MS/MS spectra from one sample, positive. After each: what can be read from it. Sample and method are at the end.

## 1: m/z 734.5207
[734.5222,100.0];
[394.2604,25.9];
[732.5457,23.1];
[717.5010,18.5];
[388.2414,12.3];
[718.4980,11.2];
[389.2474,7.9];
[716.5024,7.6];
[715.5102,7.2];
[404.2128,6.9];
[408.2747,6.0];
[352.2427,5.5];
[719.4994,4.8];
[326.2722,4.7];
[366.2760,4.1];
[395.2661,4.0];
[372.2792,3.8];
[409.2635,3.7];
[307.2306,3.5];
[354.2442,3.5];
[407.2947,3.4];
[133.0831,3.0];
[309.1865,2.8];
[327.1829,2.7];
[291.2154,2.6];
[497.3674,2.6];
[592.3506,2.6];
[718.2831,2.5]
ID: Losses from the precursor: H2O to 716.5024. No confident formula. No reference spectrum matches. tR 21.4 min.

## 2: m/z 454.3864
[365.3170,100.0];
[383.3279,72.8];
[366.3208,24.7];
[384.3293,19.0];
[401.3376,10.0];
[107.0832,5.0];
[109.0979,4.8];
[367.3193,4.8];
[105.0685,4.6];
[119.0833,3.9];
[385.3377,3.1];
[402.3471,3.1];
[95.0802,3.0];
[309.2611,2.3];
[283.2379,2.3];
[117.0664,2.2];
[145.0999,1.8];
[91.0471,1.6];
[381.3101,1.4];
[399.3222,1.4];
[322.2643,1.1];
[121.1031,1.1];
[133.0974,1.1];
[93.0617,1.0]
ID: Tentatively 5beta-cholestane-3alpha,7alpha,12alpha,26-tetrol, CC(CO)CCCC(C)C1CCC2C3C(O)CC4CC(O)CCC4(C)C3CC(O)C12C or a related isomer (C27H48O4, [M+NH4]+). (p = 0.58). tR 21.1 min.
Peak formulas, by exact mass: m/z 105.0685 C8H9+; m/z 107.0832 C8H11+; m/z 365.3170 C27H41+ (H11NO4 lost); m/z 383.3279 C27H43O+ (H9NO3 lost); m/z 401.3376 C27H45O2+ (2 H2O + NH3 lost)
Chance of each structure for C27H48O4 [M+NH4]+: 8% Cholestane-3,7,12,25-tetrol, CC(CCCC(C)(C)O)C1CCC2C3C(O)CC4CC(O)CCC4(C)C3CC(O)C12C; 5% 5beta-Cholestane-3alpha,7alpha,12alpha,23-tetrol, CC(C)CC(O)CC(C)C1CCC2C3C(O)CC4CC(O)CCC4(C)C3CC(O)C12C; 4% 5beta-cholestane-3alpha,7alpha,12alpha,24-tetrol, CC(C)C(O)CCC(C)C1CCC2C3C(O)CC4CC(O)CCC4(C)C3CC(O)C12C; 3% 5beta-cholestane-3alpha,7alpha,12alpha,26-tetrol, CC(CO)CCCC(C)C1CCC2C3C(O)CC4CC(O)CCC4(C)C3CC(O)C12C; 80% not listed

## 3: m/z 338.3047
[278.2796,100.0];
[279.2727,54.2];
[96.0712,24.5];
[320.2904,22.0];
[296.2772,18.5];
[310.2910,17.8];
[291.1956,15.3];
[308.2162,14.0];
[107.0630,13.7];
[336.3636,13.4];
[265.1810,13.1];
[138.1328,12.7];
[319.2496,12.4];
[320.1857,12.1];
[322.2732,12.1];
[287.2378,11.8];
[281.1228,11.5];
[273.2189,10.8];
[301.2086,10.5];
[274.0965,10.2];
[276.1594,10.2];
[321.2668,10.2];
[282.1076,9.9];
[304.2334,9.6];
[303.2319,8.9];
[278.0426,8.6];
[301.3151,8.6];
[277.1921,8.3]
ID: Losses from the precursor: H2O to 320.2904, C2H4O2 to 278.2796. No confident formula. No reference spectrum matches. tR 21.1 min.

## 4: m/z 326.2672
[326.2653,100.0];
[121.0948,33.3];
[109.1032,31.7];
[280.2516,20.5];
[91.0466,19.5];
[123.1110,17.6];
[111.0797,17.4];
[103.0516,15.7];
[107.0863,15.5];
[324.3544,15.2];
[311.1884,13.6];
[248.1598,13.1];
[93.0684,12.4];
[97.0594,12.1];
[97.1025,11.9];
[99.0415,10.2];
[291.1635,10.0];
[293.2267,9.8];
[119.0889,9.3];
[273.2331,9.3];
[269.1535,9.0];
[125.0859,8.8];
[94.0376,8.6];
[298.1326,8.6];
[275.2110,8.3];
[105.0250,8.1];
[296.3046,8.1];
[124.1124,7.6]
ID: Tentative composition C19H36NO3+. This ion alone may not settle the call. Some main peaks are unassigned, so the spectrum may be mixed. tR 21.4 min.

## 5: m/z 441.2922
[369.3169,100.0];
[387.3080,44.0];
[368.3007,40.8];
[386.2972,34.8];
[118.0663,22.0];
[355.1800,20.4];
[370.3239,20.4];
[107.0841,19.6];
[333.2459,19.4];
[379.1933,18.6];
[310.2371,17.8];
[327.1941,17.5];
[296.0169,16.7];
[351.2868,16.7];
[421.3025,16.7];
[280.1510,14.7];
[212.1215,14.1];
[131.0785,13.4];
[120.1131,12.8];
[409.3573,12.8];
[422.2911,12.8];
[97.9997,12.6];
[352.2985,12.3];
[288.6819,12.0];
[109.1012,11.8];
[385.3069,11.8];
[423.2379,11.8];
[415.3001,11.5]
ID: Low-mass fragments fit 120.1131 C4H14N3O+, 109.1012 C8H13+. No confident formula. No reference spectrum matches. tR 21.1 min.

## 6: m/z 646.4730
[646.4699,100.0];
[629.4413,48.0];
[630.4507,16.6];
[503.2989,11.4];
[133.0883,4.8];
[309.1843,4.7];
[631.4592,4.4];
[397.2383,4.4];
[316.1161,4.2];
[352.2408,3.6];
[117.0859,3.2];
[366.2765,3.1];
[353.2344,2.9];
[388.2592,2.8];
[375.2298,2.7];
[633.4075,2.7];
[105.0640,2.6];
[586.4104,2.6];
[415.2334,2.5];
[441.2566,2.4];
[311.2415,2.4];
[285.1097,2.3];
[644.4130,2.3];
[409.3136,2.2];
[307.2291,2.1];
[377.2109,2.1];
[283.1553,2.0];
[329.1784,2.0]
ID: Losses from the precursor: NH3 to 629.4413. Low-mass fragments fit 105.0640 C3H9N2O2+. No confident formula. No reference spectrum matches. tR 21.5 min.

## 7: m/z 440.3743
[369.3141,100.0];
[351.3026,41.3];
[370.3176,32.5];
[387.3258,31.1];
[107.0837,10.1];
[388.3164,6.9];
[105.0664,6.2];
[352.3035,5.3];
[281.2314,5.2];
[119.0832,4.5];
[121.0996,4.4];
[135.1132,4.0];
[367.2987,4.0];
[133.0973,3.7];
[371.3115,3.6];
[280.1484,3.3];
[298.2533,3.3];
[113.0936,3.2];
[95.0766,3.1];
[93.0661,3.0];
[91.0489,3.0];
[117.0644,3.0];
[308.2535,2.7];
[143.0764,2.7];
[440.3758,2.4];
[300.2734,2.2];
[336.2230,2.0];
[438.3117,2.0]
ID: Tentative composition C26H50NO4+. (p = 0.71). tR 21.0 min.
Peak formulas, by exact mass: m/z 107.0837 C8H11+; m/z 119.0832 C9H11+; m/z 121.0996 C9H13+; m/z 351.3026 C26H39+ (H11NO4 lost); m/z 369.3141 C26H41O+ (H9NO3 lost); m/z 387.3258 C26H43O2+ (2 H2O + NH3 lost); m/z 388.3164 C25H42NO2+ (CH8O2 lost); m/z 440.3758 precursor
Chance of each structure for C26H46O4 [M+NH4]+: 24% CC(CCC(C)(C)O)C1CCC2C3C(O)CC4CC(O)CCC4(C)C3CC(O)C12C; 14% CCC(O)CCC(C)C1CCC2C3C(O)CC4CC(O)CCC4(C)C3CC(O)C12C; 62% not listed

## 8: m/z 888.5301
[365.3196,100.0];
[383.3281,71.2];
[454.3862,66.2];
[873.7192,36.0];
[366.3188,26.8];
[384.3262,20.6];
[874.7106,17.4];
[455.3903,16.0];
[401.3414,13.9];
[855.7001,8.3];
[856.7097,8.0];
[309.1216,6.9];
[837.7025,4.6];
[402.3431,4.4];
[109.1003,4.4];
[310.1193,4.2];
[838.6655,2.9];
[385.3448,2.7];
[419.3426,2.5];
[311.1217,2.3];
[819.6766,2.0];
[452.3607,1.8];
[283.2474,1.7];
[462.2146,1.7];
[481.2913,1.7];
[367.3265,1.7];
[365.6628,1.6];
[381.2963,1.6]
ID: Tentative composition C45H78NO16+. (p = 0.53). tR 21.2 min.
Peak formulas, by exact mass: m/z 109.1003 C8H13+; m/z 310.1193 C22H16NO+; m/z 365.3196 C27H41+; m/z 383.3281 C27H43O+; m/z 384.3262 C26H42NO+; m/z 401.3414 C27H45O2+; m/z 454.3862 C27H52NO4+

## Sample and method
Source: Bacteria (unidentified marine isolate)
Mass spectrometer: micrOTOF-Q II
Sample metadata: extract: ethyl acetate; medium: A1 liquid medium; insecticidal activity class: C; material: bacterial culture extract; method: C18 reverse phase, ESI positive, micrOTOF-Q II
Title: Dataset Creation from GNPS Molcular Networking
